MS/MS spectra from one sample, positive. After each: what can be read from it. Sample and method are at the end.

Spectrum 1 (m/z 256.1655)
strong (>30%): 89.0603 133.0861 239.1501
medium (5-30%): 97.0289 [C5H5O2+] 151.0966 164.1070 [C10H14NO+ (loss of C2H8N2O2)] 177.1124 180.1012 197.1290 [C10H17N2O2+ (loss of C2H5NO)]
weak (<5%): 107.0709 152.1073 182.1181 195.1231 211.1088 211.1437 225.1237 232.9282 239.1019 250.9385
Annotation: Best ion formula, uncertain: C12H22N3O3+. This spectrum alone may not be enough to confirm it. RT = 0.9 min

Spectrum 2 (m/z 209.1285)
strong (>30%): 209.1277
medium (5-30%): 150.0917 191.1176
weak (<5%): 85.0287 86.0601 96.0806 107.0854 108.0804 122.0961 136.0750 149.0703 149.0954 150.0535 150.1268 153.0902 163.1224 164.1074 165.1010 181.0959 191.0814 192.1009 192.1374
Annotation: Mass differences fit H2O to 191.1176, CH3NO to 164.1074. Candidate ion formulas, none certain: C11H17N2O2+, score 0.79. If right, neutral C11H16N2O2, [M+H]+. Assuming C11H17N2O2+: peaks explained: 191.1176 C11H15N2O+, 164.1074 C10H14NO+, 150.0917 C9H12NO+, 122.0961 C8H12N+, 108.0804 C7H10N+, 107.0854 C8H11+, 96.0806 C6H10N+, 86.0601 C4H8NO+, 85.0287 C4H5O2+. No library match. RT = 1.0 min

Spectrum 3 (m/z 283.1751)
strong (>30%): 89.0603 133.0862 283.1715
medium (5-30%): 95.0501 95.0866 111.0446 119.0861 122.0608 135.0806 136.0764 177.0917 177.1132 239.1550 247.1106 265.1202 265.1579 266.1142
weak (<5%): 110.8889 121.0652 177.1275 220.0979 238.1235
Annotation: Candidate ion formulas, none certain: C12H27O7+, score 0.58. If right, neutral C12H26O7, [M+H]+. Assuming C12H27O7+: fragments: 177.1132 C8H17O4+, 135.0806 C9H11O+, 133.0862 C6H13O3+, 121.0652 C8H9O+, 119.0861 C9H11+, 111.0446 C6H7O2+, 95.0866 C7H11+, 95.0501 C6H7O+, 89.0603 C4H9O2+. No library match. RT = 1.0 min

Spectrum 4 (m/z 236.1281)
strong (>30%): 236.1289 [precursor]
medium (5-30%): 218.1176 [C13H16NO2+ (loss of H2O)] 218.1531
weak (<5%): 126.0555 [C6H8NO2+] 134.0971 [C9H12N+] 138.0555 [C7H8NO2+ (loss of C6H10O)] 146.0969 [C10H12N+ (loss of C3H6O3)] 150.0921 [C9H12NO+ (loss of C4H6O2)] 152.0714 [C8H10NO2+ (loss of C5H8O)] 172.1124 [C12H14N+ (loss of CH2O2 + H2O)] 174.0917 [C11H12NO+ (loss of C2H6O2)] 174.1281 [C12H16N+ (loss of CH2O3)] 176.1076 [C11H14NO+ (loss of C2H4O2)] 178.0856 190.1229 [C12H16NO+ (loss of CH2O2)] 191.0821 191.1184 192.1022 [C11H14NO2+ (loss of C2H4O)] 200.1072 [C13H14NO+ (loss of 2 H2O)] 202.0879 [C12H12NO2+ (loss of CH6O)] 219.0779 219.1139
Annotation: Likely formula C13H17NO3 ([M+H]+, ion C13H18NO3+). RT = 2.1 min

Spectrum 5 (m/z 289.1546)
strong (>30%): 273.1241 [C15H17N2O3+ (loss of CH4)] 273.1602 274.1444
medium (5-30%): 110.0607 [C6H8NO+] 121.0655 [C8H9O+] 136.0760 [C8H10NO+] 152.0707 [C8H10NO2+] 161.0969 [C11H13O+] 174.1284 [C12H16N+] 230.1188 [C14H16NO2+ (loss of C2H5NO)] 231.1136 [C13H15N2O2+ (loss of C3H6O)] 232.1335 [C14H18NO2+ (loss of C2H3NO)] 245.1285 [C14H17N2O2+ (loss of C2H4O)] 245.1531 246.1123 246.1501 [C15H20NO2+ (loss of HNCO)] 255.1131 [C15H15N2O2+ (loss of CH6O)] 255.1511 259.1173 263.1403 [C14H19N2O3+ (loss of C2H2)] 273.0917 274.1110
Annotation: Best ion formula, uncertain: C16H21N2O3+. RT = 2.2 min

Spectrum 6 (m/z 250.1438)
strong (>30%): 250.1448 [precursor]
medium (5-30%): 232.1310 233.1286
weak (<5%): 95.0498 [C6H7O+] 110.0604 [C6H8NO+] 162.0919 [C10H12NO+ (loss of C4H8O2)] 188.1077 [C12H14NO+ (loss of C2H6O2)] 190.0863 [C11H12NO2+ (loss of C3H8O)] 190.1230 [C12H16NO+ (loss of C2H4O2)] 191.0819 192.1386 [C12H18NO+ (loss of C2H2O2)] 204.1023 [C12H14NO2+ (loss of C2H6O)] 204.1391 [C13H18NO+ (loss of CH2O2)] 205.0973 205.1342 206.1180 [C12H16NO2+ (loss of C2H4O)] 214.1231 [C14H16NO+ (loss of 2 H2O)] 215.0918 222.1494 [C13H20NO2+ (loss of CO)] 232.0948 232.1703 233.0932
Annotation: The ion is C14H20NO3+. RT = 2.6 min

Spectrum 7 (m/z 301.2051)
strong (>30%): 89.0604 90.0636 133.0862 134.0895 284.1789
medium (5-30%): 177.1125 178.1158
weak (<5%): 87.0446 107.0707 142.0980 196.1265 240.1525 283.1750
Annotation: The ion is C12H30NO7+. What was isolated is the M+1 isotope of that ion. RT = 2.6 min

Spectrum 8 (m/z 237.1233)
strong (>30%): 237.1243 [precursor]
medium (5-30%): 120.0811 [C8H10N+] 124.0758 [C7H10NO+] 150.0916 [C9H12NO+ (loss of C3H5NO2)] 164.1073 [C10H14NO+ (loss of C2H3NO2)] 176.1071 [C11H14NO+ (loss of CH3NO2)] 178.0862 [C10H12NO2+ (loss of C2H5NO)] 192.1018 [C11H14NO2+ (loss of CH3NO)] 219.0771 219.1142 [C12H15N2O2+ (loss of H2O)] 219.1485 220.0966
weak (<5%): 87.0446 [C4H7O2+] 96.0450 [C5H6NO+] 107.0861 [C8H11+] 135.0806 [C9H11O+] 136.0759 [C8H10NO+] 174.0920 [C11H12NO+ (loss of CH5NO2)] 177.0907 [C11H13O2+ (loss of CH4N2O)] 191.1192 [C11H15N2O+ (loss of CH2O2)] 195.1147 219.0583
Annotation: The ion is C12H17N2O3+. RT = 3.0 min

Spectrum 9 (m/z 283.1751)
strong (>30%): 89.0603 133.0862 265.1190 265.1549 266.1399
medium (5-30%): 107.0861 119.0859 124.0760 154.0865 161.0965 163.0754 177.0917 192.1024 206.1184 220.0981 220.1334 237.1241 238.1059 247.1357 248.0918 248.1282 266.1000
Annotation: Low-mass fragments fit 154.0865 C8H12NO2+, 133.0862 C6H13O3+, 124.0760 C7H10NO+, 107.0861 C8H11+, 89.0603 C4H9O2+. Commonly read as 133.0862 (polyethylene glycol unit), 89.0603 (polyethylene glycol unit), though other structures fit. Formula: undetermined. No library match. RT = 3.0 min

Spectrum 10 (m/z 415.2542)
strong (>30%): 89.0603 [C4H9O2+ (*CCOCCO)] 133.0861 [C6H13O3+ (*CCOCCOCCO)]
medium (5-30%): 87.0447 [C4H7O2+] 177.1125 [C8H17O4+ (*CCOCCOCCOCCO)] 380.1398
weak (<5%): 83.0498 97.0651 107.0709 111.0448 131.0706 159.0809 193.0857 334.1356 344.1591 362.1311 362.1700 397.1345 397.1779
Annotation: Likely Nonaethylene glycol, OCCOCCOCCOCCOCCOCCOCCOCCOCCO (C18H38O10, [M+H]+). RT = 3.7 min.
Possible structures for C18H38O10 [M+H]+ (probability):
  Nonaethylene glycol, OCCOCCOCCOCCOCCOCCOCCOCCOCCO (89%)
  other (11%)

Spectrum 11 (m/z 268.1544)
strong (>30%): 123.0808 [C8H11O+] 205.1416 250.1640 251.1408 268.1569 [precursor]
medium (5-30%): 86.0607 [C4H8NO+] 95.0860 [C7H11+] 133.1016 [C10H13+] 138.0917 [C8H12NO+] 139.0952 183.1021 [C10H15O3+ (loss of C4H7NO)] 204.1388 [C13H18NO+ (loss of CH2O2 + H2O)] 206.1501 208.1329 208.1701 209.1373 222.1127 [C12H16NO3+ (loss of C2H6O)] 223.1518 234.1128 [C13H16NO3+ (loss of CH6O)] 250.1063 250.1439 [C14H20NO3+ (loss of H2O)] 250.1825
Annotation: Best ion formula, uncertain: C14H22NO4+. RT = 3.8 min

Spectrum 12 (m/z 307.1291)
strong (>30%): 248.1283 [C14H18NO3+ (loss of CHNO2)] 289.1174 289.1530 307.1284 [precursor]
medium (5-30%): 95.0498 [C6H7O+] 124.0761 [C7H10NO+] 138.0916 [C8H12NO+] 140.0706 [C7H10NO2+] 173.0961 [C12H13O+] 188.0706 [C11H10NO2+] 188.1068 [C12H14NO+] 218.1177 [C13H16NO2+ (loss of C2H3NO3)] 220.0973 [C12H14NO3+ (loss of C3H5NO2)] 233.1300 [C13H17N2O2+ (loss of C2H2O3)] 243.1369 246.1131 [C14H16NO3+ (loss of CH3NO2)] 261.1263 261.1614 262.1436 275.1392 290.1033 [C15H16NO5+ (loss of NH3)] 290.1402
Annotation: Best ion formula, uncertain: C15H19N2O5+. RT = 4.0 min

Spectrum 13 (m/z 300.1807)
strong (>30%): 89.0603 [C4H9O2+] 219.1018 [C13H15O3+ (loss of C2H11NO2)] 219.1372 237.1118 247.1326 265.1066 265.1445 [C15H21O4+ (loss of H2O + NH3)] 283.1180 283.1538
medium (5-30%): 107.0865 [C8H11+] 119.0860 [C9H11+] 133.0863 [C6H13O3+] 133.1018 [C10H13+] 159.1174 [C12H15+] 177.0914 191.1067 [C12H15O2+] 201.1283 [C14H17O+ (loss of CH9NO4)] 221.1175 [C13H17O3+ (loss of C2H9NO2)] 229.1232 [C15H17O2+ (loss of H9NO3)] 230.0854 247.0968 282.1293
Annotation: Likely formula C15H22O5 ([M+NH4]+, ion C15H26NO5+). RT = 4.1 min

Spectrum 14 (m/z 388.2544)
strong (>30%): 87.0446 [C4H7O2+] 353.1597 388.2512 [precursor]
medium (5-30%): 89.0603 [C4H9O2+ (*CCOCCO)] 131.0706 [C6H11O3+] 133.0862 [C6H13O3+ (*CCOCCOCCO)] 161.0965 [C11H13O+] 175.0971 [C8H15O4+] 243.1379 245.1186 271.1330 289.1439 307.1172 307.1532 317.1389 325.1270 335.1122 335.1496 353.1224 370.1709 371.1300 371.1730
Annotation: Likely Octaethylene glycol, OCCOCCOCCOCCOCCOCCOCCOCCO (C16H34O9, [M+NH4]+). RT = 4.3 min.
Possible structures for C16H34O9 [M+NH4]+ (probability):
  Octaethylene glycol, OCCOCCOCCOCCOCCOCCOCCOCCO (80%)
  other (20%)

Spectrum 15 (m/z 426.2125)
strong (>30%): 327.1599 [C20H23O4+ (loss of CH9NO4)] 345.1339 [C19H21O6+ (loss of C2H11NO2)] 345.1709 [C20H25O5+ (loss of CH7NO3)] 355.1552 [C21H23O5+ (loss of H9NO3)] 363.1443 [C19H23O7+ (loss of C2H9NO)] 373.1281 373.1657 [C21H25O6+ (loss of 2 H2O + NH3)] 391.1389 391.1774 [C21H27O7+ (loss of H2O + NH3)] 409.1449
medium (5-30%): 227.1073 [C15H15O2+] 229.1228 [C15H17O2+] 255.1389 271.1338 281.1542 [C19H21O2+] 299.1286 [C18H19O4+] 299.1646 [C19H23O3+] 301.1436 [C18H21O4+] 313.1445 [C19H21O4+] 327.1231 [C19H19O5+ (loss of C2H13NO3)] 355.1178 409.1936
Annotation: Likely formula C21H28O8 ([M+NH4]+, ion C21H32NO8+). RT = 4.3 min

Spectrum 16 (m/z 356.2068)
strong (>30%): 114.0917 275.1280 [C16H19O4+ (loss of C2H11NO2)] 293.1386 [C16H21O5+ (loss of C2H9NO)] 303.1231 303.1594 [C18H23O4+ (loss of 2 H2O + NH3)] 321.1336 321.1700 [C18H25O5+ (loss of H2O + NH3)] 339.1443
medium (5-30%): 171.1169 [C13H15+] 179.0705 [C10H11O3+] 215.1067 228.1729 229.1223 [C15H17O2+] 231.1378 [C15H19O2+] 247.1329 [C15H19O3+] 257.1174 [C16H17O3+ (loss of C2H13NO3)] 257.1539 [C17H21O2+ (loss of CH9NO4)] 259.1325 261.1114 275.1639 285.1487 [C18H21O3+ (loss of H9NO3)] 339.1808 [C18H27O6+ (loss of NH3)]
Annotation: The ion is C18H30NO6+. RT = 4.5 min

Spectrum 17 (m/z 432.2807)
strong (>30%): 87.0447 [C4H7O2+] 89.0603 [C4H9O2+ (*CCOCCO)] 131.0705 [C6H11O3+] 133.0861 [C6H13O3+ (*CCOCCOCCO)]
medium (5-30%): 103.0758 [C5H11O2+] 175.0968 [C8H15O4+] 177.1127 [C8H17O4+ (*CCOCCOCCOCCO)] 383.2275
weak (<5%): 95.0499 97.0653 113.0600 [C6H9O2+] 121.0652 121.0865 124.0762 139.0756 207.1229 219.1227 [C10H19O5+] 361.1647 379.1370 387.1922 397.1463 414.1614
Annotation: Likely Nonaethylene glycol, OCCOCCOCCOCCOCCOCCOCCOCCOCCO (C18H38O10, [M+NH4]+). RT = 4.5 min.
Possible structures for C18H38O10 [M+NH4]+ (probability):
  Nonaethylene glycol, OCCOCCOCCOCCOCCOCCOCCOCCOCCO (75%)
  other (25%)

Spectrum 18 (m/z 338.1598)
strong (>30%): 303.1236 [C17H19O5+ (loss of H2O + NH3)] 303.1597 320.1517 321.1348 [C17H21O6+ (loss of NH3)] 321.1711 338.1614 [precursor]
medium (5-30%): 124.0763 171.1169 [C13H15+] 187.1125 [C13H15O+] 215.1075 [C14H15O2+] 229.1227 [C15H17O2+] 233.1171 [C14H17O3+] 257.1176 [C16H17O3+ (loss of CH7NO3)] 257.1530 275.1285 [C16H19O4+ (loss of CH5NO2)] 278.1413 285.1128 [C17H17O4+ (loss of 2 H2O + NH3)] 285.1486 292.1560 [C16H22NO4+ (loss of CH2O2)] 293.1494 302.1436 320.1867
Annotation: Likely formula C17H20O6 ([M+NH4]+, ion C17H24NO6+). RT = 4.7 min

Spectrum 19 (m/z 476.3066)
strong (>30%): 87.0447 [C4H7O2+] 89.0603 [C4H9O2+ (*CCOCCO)] 133.0861 [C6H13O3+ (*CCOCCOCCO)]
medium (5-30%): 103.0760 [C5H11O2+] 113.0601 [C6H9O2+] 131.0704 [C6H11O3+] 175.0968 [C8H15O4+] 177.1121 [C8H17O4+ (*CCOCCOCCOCCO)] 219.1225
weak (<5%): 95.0496 147.1015 207.1221 427.2525 458.1887
Annotation: Likely decaethylene glycol, OCCOCCOCCOCCOCCOCCOCCOCCOCCOCCO (C20H42O11, [M+NH4]+). Class: Organooxygen compounds. RT = 4.7 min.
Possible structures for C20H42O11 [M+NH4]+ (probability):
  decaethylene glycol, OCCOCCOCCOCCOCCOCCOCCOCCOCCOCCO (71%)
  COC(COCCOCCOCCOCCOCCOCCOCCOCCO)OC (3%)
  other (26%)

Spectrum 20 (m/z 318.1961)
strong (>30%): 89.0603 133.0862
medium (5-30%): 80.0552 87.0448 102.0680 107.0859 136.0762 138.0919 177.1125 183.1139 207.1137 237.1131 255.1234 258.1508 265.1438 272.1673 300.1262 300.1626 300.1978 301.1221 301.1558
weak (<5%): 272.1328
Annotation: Low-mass fragments fit 138.0919 C8H12NO+, 107.0859 C8H11+, 89.0603 C4H9O2+, 87.0448 C4H7O2+. Commonly read as 89.0603 (polyethylene glycol unit), though other structures fit. Formula: undetermined. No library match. RT = 4.8 min

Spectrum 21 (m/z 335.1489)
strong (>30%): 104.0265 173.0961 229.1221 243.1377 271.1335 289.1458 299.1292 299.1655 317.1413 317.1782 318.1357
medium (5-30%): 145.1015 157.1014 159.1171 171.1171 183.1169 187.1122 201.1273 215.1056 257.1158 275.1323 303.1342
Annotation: Mass differences fit 2 H2O to 299.1292, CH2O2 + H2O to 271.1335, C6H10O5 to 173.0961, C6H8O6 to 159.1171. Low-mass fragments fit 171.1171 C13H15+, 159.1171 C12H15+, 157.1014 C12H13+, 145.1015 C11H13+. Formula: undetermined. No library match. RT = 5.0 min

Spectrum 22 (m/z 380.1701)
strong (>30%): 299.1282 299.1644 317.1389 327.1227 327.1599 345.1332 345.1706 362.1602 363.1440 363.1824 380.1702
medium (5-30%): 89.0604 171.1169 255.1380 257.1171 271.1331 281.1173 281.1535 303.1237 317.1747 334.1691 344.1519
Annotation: The ion is C19H26NO7+. RT = 5.0 min

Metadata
Source given for the study: environmental samples
MS platform: Q Exactive
Preparation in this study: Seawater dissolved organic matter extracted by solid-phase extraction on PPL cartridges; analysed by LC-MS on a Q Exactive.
Extract: solid-phase extraction, PPL cartridge
Material: seawater dissolved organic matter
Setting: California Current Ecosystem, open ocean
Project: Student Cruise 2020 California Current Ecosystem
Keywords: DOM, Ocean, CCE
